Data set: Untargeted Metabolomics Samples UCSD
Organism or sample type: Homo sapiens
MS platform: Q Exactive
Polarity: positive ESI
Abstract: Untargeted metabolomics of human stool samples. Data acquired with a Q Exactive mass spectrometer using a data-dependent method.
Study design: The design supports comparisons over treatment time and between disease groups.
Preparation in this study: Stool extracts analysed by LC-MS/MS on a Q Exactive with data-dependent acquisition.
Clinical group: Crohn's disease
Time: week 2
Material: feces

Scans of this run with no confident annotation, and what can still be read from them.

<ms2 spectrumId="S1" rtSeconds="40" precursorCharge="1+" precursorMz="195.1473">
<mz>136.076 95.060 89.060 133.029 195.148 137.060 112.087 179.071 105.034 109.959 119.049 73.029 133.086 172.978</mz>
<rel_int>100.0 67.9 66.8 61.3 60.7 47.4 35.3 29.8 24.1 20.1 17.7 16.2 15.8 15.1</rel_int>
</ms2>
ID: Ion formula C9H20N2NaO+; adduct and structure open. This ion alone may not settle the call. Some main peaks are unassigned, so the spectrum may be mixed.

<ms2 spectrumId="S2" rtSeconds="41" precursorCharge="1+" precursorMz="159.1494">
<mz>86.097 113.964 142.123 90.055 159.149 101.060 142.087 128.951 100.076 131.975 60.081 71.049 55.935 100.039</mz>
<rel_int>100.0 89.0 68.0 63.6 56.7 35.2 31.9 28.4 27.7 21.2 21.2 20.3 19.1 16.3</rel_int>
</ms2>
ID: [M+H]+ of C8H18N2O, probably C3:0 Cadaverine, CCC(=O)NCCCCCN. Some main peaks are unassigned, so the spectrum may be mixed.

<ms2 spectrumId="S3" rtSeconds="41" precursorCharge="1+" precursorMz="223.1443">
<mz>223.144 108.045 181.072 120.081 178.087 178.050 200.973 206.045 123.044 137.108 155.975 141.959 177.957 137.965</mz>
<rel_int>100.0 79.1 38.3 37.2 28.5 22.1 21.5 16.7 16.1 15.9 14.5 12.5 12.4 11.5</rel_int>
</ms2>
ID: Ion formula C12H19N2O2+; adduct and structure open. A better scan would help confirm this.

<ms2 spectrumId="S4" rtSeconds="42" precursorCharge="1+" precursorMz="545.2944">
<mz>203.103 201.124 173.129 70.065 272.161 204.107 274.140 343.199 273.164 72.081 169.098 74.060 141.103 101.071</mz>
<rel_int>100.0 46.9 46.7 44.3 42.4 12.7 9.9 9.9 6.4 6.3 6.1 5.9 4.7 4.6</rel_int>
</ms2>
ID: Ion C23H41N6O9+, likely [M+H]+ of C23H40N6O9; structure open. Class: Polypeptides. Estimated probability 0.87.
Peak assignments: 70.065 = C4H8N+; 72.081 = C4H10N+; 74.060 = C3H8NO+; 101.071 = C4H9N2O+; 141.103 = C7H13N2O+; 169.098 = C8H13N2O2+; 173.129 = C8H17N2O2+; 201.124 = C9H17N2O3+; 203.103 = C8H15N2O4+; 272.161 = C12H22N3O4+; 274.140 = C11H20N3O5+; 343.199 = C15H27N4O5+
Possible structures for C23H40N6O9 [M+H]+ (probability): CC(NC(=O)C(NC(=O)C(N)C(C)O)C(C)C)C(=O)NC(C)C(=O)N1CCCC1C(=O)NC(CO)C(=O)O, p=46%; not listed, p=54%

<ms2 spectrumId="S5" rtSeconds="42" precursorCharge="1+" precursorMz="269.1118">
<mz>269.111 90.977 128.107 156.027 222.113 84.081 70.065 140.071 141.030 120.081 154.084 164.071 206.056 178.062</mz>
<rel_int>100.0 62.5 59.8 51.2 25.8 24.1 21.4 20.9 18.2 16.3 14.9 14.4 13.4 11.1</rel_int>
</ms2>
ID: Ion C10H18N2NaO5+, likely [M+Na]+ of C10H18N2O5; structure open. A better scan would help confirm this. Estimated probability 0.89.
Peak assignments: 70.065 = C4H8N+; 84.081 = C5H10N+; 120.081 = C8H10N+; 128.107 = C7H14NO+; 140.071 = C7H10NO2+; 141.030 = C5H5N2O3+; 154.084 = C6H13NNaO2+; 156.027 = C4H7NNaO4+; 164.071 = C9H10NO2+; 269.111 = C10H18N2NaO5+ (precursor)

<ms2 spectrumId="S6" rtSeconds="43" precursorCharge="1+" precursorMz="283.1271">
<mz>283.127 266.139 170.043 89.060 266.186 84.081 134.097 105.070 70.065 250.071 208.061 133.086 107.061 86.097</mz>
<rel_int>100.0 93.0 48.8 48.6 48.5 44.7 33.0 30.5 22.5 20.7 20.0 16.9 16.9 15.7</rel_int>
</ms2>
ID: Ion C11H20N2NaO5+, likely [M+Na]+ of C11H20N2O5; structure open. A better scan would help confirm this. Estimated probability 0.89.
Peak assignments: 70.065 = C4H8N+; 84.081 = C5H10N+; 86.097 = C5H12N+; 89.060 = C4H9O2+; 105.070 = C8H9+; 107.061 = C6H7N2+; 133.086 = C6H13O3+; 134.097 = C9H12N+; 170.043 = C5H9NNaO4+; 283.127 = C11H20N2NaO5+ (precursor)

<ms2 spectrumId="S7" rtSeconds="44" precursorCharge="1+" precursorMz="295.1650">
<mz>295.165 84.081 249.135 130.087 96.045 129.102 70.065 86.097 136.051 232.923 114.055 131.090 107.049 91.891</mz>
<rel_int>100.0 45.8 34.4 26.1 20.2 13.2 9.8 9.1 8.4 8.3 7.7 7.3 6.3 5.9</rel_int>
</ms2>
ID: Best ion formula, uncertain: C15H23N2O4+. A better scan would help confirm this. Estimated probability 0.86.
Peak assignments: 70.065 = C4H8N+; 84.081 = C5H10N+; 86.097 = C5H12N+; 96.045 = C5H6NO+; 107.049 = C7H7O+; 114.055 = C5H8NO2+; 129.102 = C6H13N2O+; 130.087 = C6H12NO2+; 295.165 = C15H23N2O4+ (precursor)

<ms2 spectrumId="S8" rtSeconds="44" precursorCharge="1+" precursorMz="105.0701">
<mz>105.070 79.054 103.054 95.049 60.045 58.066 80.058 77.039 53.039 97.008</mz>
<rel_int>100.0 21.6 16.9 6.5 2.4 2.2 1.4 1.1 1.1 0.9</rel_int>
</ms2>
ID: Ion formula C8H9+; adduct and structure open.

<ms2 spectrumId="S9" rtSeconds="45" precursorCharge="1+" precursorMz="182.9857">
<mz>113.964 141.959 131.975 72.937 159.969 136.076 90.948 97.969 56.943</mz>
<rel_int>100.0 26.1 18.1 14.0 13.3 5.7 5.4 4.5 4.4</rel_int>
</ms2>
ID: Reads as inorganic or metal-containing ion. Estimated probability 0.80.

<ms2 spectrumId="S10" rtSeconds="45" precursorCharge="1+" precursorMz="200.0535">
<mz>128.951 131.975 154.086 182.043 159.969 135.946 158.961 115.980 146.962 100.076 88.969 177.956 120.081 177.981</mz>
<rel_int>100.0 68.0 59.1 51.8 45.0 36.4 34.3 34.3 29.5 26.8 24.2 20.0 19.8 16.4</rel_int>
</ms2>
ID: Neutral losses: H2O to 182.043. Low-mass fragments fit 100.076 C5H10NO+. No confident formula. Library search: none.

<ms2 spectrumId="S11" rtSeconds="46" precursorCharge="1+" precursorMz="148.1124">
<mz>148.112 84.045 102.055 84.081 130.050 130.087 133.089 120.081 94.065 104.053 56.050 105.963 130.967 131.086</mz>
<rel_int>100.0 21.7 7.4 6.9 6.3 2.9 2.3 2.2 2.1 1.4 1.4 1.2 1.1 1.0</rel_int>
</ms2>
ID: Ion formula C10H14N+; adduct and structure open. May be an in-source fragment.

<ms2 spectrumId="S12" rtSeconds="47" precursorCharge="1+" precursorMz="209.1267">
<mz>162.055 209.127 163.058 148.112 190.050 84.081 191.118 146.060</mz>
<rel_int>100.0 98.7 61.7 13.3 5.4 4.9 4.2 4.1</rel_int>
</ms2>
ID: Ion formula C9H18N2NaO2+; adduct and structure open. This ion alone may not settle the call. Some main peaks are unassigned, so the spectrum may be mixed.

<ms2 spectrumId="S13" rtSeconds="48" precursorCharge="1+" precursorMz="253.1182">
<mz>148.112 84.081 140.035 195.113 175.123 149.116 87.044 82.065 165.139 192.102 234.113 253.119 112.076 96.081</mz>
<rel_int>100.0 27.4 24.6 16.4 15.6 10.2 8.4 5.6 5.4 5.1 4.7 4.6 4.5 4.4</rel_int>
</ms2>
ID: Best ion formula, uncertain: C12H17N2O4+. Estimated probability 0.76.
Peak assignments: 82.065 = C5H8N+; 84.081 = C5H10N+; 87.044 = C4H7O2+; 96.081 = C6H10N+; 112.076 = C6H10NO+; 140.035 = C6H6NO3+; 148.112 = C10H14N+; 165.139 = C10H17N2+ (loss of C2O4); 175.123 = C11H15N2+ (loss of CH2O4); 192.102 = C11H14NO2+ (loss of CH3NO2); 195.113 = C10H15N2O2+ (loss of C2H2O2); 253.119 = C12H17N2O4+ (precursor)

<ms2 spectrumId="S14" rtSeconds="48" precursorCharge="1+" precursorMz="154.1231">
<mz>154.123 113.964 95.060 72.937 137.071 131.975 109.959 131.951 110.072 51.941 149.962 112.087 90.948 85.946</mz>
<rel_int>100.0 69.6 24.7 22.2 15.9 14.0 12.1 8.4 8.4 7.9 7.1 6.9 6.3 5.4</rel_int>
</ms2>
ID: Reads as inorganic or metal-containing ion. Estimated probability 0.80.

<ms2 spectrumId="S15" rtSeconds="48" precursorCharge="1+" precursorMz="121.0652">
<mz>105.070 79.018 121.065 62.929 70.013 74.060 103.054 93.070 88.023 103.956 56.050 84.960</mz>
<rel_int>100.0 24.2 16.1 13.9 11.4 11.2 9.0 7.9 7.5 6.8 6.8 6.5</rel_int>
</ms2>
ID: Ion formula C8H9O+; adduct and structure open. May be an in-source fragment.

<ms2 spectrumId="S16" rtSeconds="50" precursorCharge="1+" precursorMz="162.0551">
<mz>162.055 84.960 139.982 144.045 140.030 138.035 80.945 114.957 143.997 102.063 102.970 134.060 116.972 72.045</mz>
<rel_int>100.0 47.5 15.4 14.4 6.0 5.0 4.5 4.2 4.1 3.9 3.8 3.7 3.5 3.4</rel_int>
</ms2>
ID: Ion formula C9H8NO2+; adduct and structure open. May be an in-source fragment.

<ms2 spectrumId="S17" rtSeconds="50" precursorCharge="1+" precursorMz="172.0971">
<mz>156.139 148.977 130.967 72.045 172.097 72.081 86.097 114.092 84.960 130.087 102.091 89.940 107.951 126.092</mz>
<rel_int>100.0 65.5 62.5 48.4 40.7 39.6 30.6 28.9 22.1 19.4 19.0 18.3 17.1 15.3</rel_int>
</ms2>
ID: Ion C8H14NO3+, likely [M+H]+ of C8H13NO3; structure open. Some main peaks are unassigned, so the spectrum may be mixed.

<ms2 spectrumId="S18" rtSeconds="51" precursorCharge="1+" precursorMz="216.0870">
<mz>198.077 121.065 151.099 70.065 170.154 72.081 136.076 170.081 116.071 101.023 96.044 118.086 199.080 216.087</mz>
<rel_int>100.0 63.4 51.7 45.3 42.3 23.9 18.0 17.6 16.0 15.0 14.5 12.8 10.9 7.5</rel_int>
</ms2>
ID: [M+H]+ of C9H13NO5, probably Succinyl-L-proline, O=C(O)CCC(=O)N1CCCC1C(=O)O. Class: Carboxylic acids and derivatives. Estimated probability 0.77.
Peak assignments: 70.065 = C4H8N+ pyrrolinium (proline/pyrrolidine immonium); 72.081 = C4H10N+; 96.044 = C5H6NO+; 101.023 = C4H5O3+ from *C(=O)CCC(=O)O; 116.071 = C5H10NO2+ from *N1CCCC1C(=O)O; 118.086 = C5H12NO2+ (loss of C4H2O3); 121.065 = C8H9O+ (loss of CH5NO4); 136.076 = C8H10NO+ (loss of CH4O4); 170.081 = C8H12NO3+ (loss of CH2O2); 198.077 = C9H12NO4+ (loss of H2O); 216.087 = C9H14NO5+ (precursor)
Possible structures for C9H13NO5 [M+H]+ (probability): Succinyl-L-proline, O=C(O)CCC(=O)N1CCCC1C(=O)O, p=77%; not listed, p=23%

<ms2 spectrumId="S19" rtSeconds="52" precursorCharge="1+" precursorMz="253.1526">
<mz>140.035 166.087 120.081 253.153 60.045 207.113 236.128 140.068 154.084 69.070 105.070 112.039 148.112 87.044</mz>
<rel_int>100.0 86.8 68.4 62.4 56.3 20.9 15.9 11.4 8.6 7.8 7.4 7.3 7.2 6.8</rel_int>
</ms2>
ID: Ion C11H22N2NaO3+, likely [M+Na]+ of C11H22N2O3; structure open. Class: Carboxylic acids and derivatives. Estimated probability 0.71.
Peak assignments: 60.045 = C2H6NO+; 69.070 = C5H9+; 87.044 = C4H7O2+; 105.070 = C8H9+; 112.039 = C5H6NO2+; 120.081 = C8H10N+; 140.068 = C5H11NNaO2+; 148.112 = C10H14N+; 154.084 = C6H13NNaO2+ (loss of C5H9NO); 166.087 = C9H12NO2+ (loss of C2H10NNaO); 253.153 = C11H22N2NaO3+ (precursor)

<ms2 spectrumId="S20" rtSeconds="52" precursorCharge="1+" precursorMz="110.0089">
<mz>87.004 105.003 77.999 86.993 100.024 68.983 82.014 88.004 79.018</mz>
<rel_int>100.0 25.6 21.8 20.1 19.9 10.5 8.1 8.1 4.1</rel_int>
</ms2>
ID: Reads as magnesium adduct ion (MgC3H4NO2+). Estimated probability 0.94.

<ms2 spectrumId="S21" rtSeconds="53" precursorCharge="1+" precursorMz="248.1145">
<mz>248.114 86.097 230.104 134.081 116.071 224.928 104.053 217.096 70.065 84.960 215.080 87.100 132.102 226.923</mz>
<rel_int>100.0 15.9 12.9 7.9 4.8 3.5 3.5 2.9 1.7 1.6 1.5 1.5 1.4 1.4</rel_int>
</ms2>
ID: [M+H]+ of C10H18N2O3S; a weak lead is Methionylproline, CSCCC(N)C(=O)N1CCCC1C(=O)O or something close to it. What was isolated is the M+1 isotope of that ion. Estimated probability 0.57.

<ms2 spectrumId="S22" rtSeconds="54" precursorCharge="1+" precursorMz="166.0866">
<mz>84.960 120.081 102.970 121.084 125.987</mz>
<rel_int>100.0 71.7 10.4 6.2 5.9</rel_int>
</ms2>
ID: [M+H]+ of C9H11NO2, probably Phenylalanine, NC(Cc1ccccc1)C(=O)O. Some main peaks are unassigned, so the spectrum may be mixed.

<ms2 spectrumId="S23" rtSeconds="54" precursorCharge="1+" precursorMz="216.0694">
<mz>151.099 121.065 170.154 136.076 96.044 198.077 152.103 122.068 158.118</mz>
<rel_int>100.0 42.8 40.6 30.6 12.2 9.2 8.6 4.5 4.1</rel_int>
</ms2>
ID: Ion C9H14NO3S+, likely [M+H]+ of C9H13NO3S; structure open. Estimated probability 0.80.
Peak assignments: 96.044 = C5H6NO+; 121.065 = C8H9O+ (loss of CH5NO2S); 136.076 = C8H10NO+ (loss of CH4O2S); 151.099 = C9H13NO+•
Possible structures for C9H13NO3S [M+H]+ (probability): (4-methoxy-3,5-dimethyl-2-pyridinyl)methanesulfinic acid, COc1c(C)cnc(CS(=O)O)c1C, p=10%; not listed, p=90%

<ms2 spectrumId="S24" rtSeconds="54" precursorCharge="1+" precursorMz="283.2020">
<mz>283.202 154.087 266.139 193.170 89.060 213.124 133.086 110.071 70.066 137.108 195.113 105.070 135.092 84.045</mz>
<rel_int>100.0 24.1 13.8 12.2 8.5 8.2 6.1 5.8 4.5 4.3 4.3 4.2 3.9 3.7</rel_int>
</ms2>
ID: Low-mass fragments fit 154.087 C8H12NO2+, 137.108 C8H13N2+, 135.092 C8H11N2+, 133.086 C6H13O3+, 105.070 C8H9+, 89.060 C4H9O2+, 84.045 C4H6NO+, 70.066 C4H8N+. Often a marker: 133.086 (polyethylene glycol unit), 89.060 (polyethylene glycol unit), 84.045 (glutamate or glutamine fragment); isomers are possible. No confident formula. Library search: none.

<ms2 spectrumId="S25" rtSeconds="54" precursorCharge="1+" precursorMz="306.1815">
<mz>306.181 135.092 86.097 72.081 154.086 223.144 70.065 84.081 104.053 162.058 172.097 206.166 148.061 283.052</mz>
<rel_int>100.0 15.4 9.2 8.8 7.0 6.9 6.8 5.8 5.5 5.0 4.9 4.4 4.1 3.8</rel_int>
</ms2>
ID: Best ion formula, uncertain: C16H24N3O3+. Estimated probability 0.55.
Peak assignments: 70.065 = C4H8N+; 72.081 = C4H10N+; 84.081 = C5H10N+; 86.097 = C5H12N+; 135.092 = C8H11N2+; 154.086 = C8H12NO2+; 172.097 = C8H14NO3+; 206.166 = C12H20N3+; 223.144 = C12H19N2O2+ (loss of C4H5NO); 306.181 = C16H24N3O3+ (precursor)

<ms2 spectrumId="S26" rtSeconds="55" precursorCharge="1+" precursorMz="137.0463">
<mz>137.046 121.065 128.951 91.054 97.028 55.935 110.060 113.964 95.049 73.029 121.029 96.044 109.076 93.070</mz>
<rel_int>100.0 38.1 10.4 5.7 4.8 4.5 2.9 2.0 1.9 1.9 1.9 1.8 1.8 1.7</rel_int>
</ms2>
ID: Best ion formula, uncertain: C5H5N4O+.

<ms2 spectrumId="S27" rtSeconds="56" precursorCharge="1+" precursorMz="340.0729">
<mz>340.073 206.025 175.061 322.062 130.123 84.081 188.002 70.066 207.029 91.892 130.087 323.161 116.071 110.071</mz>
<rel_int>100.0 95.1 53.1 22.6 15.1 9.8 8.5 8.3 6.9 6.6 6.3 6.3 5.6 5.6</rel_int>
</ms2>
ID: Best ion formula, uncertain: C15H15N3NaO3S+. Estimated probability 0.68.
Peak assignments: 70.066 = C4H8N+; 84.081 = C5H10N+; 110.071 = C5H8N3+; 116.071 = C5H10NO2+; 175.061 = C8H10NNaO2+•; 322.062 = C15H13N3NaO2S+ (loss of H2O); 340.073 = C15H15N3NaO3S+ (precursor)

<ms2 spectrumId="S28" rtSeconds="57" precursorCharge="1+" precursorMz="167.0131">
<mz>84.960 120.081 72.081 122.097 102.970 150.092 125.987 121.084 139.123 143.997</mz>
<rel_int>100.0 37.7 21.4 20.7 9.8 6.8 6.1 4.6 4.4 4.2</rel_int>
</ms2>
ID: Reads as calcium adduct ion (CaC5H7N2O2+). Estimated probability 0.86.

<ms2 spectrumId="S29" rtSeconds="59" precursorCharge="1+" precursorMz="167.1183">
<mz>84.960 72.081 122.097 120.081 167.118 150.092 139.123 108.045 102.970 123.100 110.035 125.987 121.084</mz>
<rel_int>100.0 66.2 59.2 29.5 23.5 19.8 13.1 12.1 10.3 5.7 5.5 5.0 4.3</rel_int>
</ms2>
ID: Best ion formula, uncertain: C9H15N2O+. Estimated probability 0.82.
Peak assignments: 72.081 = C4H10N+ (loss of C5H5NO); 108.045 = C6H6NO+ (loss of C3H9N); 120.081 = C8H10N+ (loss of CH5NO); 122.097 = C8H12N+ (loss of CH3NO); 139.123 = C8H15N2+ (loss of CO); 150.092 = C9H12NO+ (loss of NH3); 167.118 = C9H15N2O+ (precursor)
Possible structures for C9H14N2O [M+H]+ (probability): NCCCCn1cccc1C=O (in silico), p=15%; not listed, p=85%
